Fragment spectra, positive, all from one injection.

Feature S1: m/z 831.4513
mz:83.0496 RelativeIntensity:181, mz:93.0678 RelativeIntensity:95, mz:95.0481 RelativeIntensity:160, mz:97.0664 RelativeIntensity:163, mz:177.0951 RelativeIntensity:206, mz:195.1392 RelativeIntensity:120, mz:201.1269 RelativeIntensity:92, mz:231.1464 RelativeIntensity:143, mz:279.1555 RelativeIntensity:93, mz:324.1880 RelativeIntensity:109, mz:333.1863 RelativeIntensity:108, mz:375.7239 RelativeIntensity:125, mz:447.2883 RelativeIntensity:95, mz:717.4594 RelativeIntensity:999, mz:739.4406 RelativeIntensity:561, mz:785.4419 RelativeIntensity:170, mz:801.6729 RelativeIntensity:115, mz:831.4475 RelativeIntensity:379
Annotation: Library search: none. No confident formula. Observed at 11.2 min.

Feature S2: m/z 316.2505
mz:60.0812 RelativeIntensity:208 assignment:C3H10N+, mz:71.0862 RelativeIntensity:44 assignment:C5H11+, mz:85.0284 RelativeIntensity:999 assignment:C4H5O2+, mz:137.0970 RelativeIntensity:51 assignment:C9H13O+ (loss of C8H21NO3), mz:144.0992 RelativeIntensity:45, mz:155.1447 RelativeIntensity:45, mz:222.1177 RelativeIntensity:40, mz:250.1118 RelativeIntensity:49, mz:252.0758 RelativeIntensity:40, mz:252.1279 RelativeIntensity:45, mz:257.1730 RelativeIntensity:148, mz:270.1387 RelativeIntensity:70, mz:298.1428 RelativeIntensity:43, mz:300.8793 RelativeIntensity:72, mz:316.2504 RelativeIntensity:330 assignment:precursor
Annotation: Tentative composition C17H34NO4+. This scan alone may not settle the call. Observed at 12.9 min.

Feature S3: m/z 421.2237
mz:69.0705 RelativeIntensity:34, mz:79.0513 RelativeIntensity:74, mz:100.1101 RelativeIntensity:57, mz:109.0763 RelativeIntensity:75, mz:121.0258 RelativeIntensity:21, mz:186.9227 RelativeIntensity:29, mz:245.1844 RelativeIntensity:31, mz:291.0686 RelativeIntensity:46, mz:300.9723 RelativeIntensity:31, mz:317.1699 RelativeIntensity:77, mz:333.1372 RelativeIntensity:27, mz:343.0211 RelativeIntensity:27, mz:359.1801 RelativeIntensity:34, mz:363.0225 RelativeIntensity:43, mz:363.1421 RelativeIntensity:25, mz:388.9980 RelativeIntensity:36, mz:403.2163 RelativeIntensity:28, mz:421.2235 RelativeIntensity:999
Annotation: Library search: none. No confident formula. Observed at 11.5 min.

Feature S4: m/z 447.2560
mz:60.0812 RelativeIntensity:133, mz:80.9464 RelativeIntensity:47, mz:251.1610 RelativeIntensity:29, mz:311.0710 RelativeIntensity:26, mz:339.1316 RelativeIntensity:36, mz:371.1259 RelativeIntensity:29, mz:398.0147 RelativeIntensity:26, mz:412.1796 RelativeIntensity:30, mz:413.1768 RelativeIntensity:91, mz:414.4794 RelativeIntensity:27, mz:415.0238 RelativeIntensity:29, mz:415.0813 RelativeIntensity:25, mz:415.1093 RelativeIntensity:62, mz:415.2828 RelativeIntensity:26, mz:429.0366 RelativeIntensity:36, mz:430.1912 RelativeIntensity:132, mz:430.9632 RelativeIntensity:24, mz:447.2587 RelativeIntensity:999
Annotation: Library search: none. No confident formula. Observed at 13.4 min.

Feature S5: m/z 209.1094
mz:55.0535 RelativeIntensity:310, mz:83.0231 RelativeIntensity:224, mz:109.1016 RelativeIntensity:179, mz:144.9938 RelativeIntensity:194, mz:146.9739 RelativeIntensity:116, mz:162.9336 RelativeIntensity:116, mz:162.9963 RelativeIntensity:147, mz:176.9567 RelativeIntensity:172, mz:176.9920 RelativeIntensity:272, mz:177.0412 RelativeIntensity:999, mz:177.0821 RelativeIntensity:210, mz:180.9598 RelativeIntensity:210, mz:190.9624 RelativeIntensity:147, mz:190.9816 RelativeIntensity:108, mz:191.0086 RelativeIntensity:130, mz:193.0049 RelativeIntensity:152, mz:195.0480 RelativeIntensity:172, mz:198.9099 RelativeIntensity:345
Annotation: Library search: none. No confident formula. Mass differences fit CH4O to 177.0821. Observed at 9.5 min.

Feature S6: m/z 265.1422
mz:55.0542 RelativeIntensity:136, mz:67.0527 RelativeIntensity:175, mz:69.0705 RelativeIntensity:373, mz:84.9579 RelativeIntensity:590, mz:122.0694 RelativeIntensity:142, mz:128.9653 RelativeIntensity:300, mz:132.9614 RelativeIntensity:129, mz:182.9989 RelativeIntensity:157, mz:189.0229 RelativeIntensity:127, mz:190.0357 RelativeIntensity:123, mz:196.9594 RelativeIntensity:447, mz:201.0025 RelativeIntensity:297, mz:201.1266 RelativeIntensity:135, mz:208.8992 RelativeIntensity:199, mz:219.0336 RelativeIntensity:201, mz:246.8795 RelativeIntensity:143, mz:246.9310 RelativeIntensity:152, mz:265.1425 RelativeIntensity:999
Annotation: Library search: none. No confident formula. Mass differences fit CH2O2 + H2O to 201.1266. Observed at 12.7 min.

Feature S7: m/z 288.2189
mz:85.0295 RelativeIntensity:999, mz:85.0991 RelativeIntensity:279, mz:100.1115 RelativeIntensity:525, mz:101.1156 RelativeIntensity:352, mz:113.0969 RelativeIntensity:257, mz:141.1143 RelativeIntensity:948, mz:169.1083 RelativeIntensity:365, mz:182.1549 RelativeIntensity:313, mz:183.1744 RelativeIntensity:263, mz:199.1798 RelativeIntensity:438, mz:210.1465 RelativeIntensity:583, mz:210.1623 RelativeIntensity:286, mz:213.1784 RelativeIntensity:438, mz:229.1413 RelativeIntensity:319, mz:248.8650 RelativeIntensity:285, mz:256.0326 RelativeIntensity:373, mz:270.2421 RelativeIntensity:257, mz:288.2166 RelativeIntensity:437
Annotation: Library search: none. No confident formula. Observed at 11.0 min.

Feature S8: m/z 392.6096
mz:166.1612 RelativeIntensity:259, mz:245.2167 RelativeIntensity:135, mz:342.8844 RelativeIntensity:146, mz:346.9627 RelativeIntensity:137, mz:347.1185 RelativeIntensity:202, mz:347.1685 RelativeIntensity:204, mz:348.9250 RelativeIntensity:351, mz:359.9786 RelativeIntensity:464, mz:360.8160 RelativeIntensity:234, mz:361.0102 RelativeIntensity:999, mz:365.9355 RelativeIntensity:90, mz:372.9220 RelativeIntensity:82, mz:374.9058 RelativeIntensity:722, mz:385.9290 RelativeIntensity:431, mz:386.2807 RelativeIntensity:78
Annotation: Reads as inorganic or metal-containing ion. Observed at 12.6 min.

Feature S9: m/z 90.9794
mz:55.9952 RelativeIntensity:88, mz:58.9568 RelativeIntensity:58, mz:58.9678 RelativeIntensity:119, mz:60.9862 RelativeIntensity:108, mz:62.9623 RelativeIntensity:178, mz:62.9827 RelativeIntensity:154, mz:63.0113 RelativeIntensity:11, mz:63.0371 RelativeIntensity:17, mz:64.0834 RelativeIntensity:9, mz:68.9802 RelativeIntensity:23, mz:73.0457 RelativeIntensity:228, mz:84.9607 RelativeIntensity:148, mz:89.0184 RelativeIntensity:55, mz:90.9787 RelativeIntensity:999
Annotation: Reads as inorganic or metal-containing ion. Observed at 12.7 min.

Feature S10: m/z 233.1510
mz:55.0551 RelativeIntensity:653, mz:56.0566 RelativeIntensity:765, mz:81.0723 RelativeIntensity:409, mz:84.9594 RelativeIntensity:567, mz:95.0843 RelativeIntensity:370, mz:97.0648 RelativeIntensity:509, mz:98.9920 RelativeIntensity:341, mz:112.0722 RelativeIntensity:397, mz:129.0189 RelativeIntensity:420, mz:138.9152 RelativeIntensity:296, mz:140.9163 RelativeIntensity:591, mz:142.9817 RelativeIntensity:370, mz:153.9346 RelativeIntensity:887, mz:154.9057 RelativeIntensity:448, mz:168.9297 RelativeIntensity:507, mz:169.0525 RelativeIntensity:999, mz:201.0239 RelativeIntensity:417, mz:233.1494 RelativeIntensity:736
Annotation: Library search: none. No confident formula. Observed at 12.9 min.

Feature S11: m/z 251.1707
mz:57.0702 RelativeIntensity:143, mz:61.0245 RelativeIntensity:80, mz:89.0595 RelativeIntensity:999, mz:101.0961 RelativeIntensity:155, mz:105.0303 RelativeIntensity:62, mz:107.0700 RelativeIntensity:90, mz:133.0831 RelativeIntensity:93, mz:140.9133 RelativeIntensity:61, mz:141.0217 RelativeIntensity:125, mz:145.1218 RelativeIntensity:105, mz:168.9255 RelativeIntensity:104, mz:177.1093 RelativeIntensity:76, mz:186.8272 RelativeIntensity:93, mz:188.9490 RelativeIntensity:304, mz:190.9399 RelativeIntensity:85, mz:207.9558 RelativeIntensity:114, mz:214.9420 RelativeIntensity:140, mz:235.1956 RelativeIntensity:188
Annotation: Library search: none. No confident formula. Observed at 10.9 min.

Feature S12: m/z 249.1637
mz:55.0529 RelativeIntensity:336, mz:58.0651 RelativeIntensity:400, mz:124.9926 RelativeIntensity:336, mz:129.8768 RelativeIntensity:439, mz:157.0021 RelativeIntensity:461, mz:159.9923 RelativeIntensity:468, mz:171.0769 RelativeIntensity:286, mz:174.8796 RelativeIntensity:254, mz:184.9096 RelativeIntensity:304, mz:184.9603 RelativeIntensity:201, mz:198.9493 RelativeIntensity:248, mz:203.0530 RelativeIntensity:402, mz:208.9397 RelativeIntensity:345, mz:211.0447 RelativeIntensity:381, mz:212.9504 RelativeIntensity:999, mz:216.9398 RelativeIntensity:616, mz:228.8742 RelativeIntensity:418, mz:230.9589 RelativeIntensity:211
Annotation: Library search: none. No confident formula. Observed at 10.9 min.

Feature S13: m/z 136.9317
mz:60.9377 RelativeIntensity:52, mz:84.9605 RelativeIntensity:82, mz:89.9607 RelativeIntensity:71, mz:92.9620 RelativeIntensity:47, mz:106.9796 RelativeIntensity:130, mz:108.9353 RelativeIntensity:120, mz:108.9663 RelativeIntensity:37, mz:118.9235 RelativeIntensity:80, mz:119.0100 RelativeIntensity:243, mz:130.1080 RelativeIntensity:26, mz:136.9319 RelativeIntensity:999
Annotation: Reads as inorganic or metal-containing ion. Observed at 12.2 min.

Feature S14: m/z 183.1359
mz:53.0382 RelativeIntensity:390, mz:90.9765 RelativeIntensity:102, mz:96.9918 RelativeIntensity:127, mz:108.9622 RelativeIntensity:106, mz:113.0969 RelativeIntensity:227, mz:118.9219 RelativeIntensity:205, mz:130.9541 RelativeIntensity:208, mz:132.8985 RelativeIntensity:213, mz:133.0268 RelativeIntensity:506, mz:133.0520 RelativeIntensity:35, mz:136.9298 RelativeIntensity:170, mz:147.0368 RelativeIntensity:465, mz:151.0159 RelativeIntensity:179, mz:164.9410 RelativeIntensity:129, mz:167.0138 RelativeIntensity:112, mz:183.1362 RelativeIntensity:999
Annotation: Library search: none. No confident formula. Observed at 11.7 min.

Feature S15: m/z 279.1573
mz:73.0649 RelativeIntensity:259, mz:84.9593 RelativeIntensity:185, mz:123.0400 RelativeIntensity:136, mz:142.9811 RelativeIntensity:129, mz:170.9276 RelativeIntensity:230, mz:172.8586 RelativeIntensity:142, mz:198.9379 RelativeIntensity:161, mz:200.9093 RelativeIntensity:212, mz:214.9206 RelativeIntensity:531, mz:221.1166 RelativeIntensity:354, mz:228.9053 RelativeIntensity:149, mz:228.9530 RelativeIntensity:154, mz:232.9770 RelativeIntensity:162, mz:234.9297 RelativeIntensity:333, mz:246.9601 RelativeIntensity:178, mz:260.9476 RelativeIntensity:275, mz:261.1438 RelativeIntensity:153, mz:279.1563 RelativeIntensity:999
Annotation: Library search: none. No confident formula. Observed at 12.1 min.

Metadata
Organism: Mus musculus
MS platform: 6545 Q-TOF LC/MS
Health: healthy
Material: bronchoalveolar lavage fluid
Treatment: no ARDS, untreated
Latitude and longitude as deposited: 40.00 N, 83.02 W
Extract: chloroform-methanol-water (1:3:1)
Study: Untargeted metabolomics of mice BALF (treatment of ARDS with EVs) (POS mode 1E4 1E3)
Keywords: BALF, Mouse, ARDS, lung inflammation, Extracellular vesicles
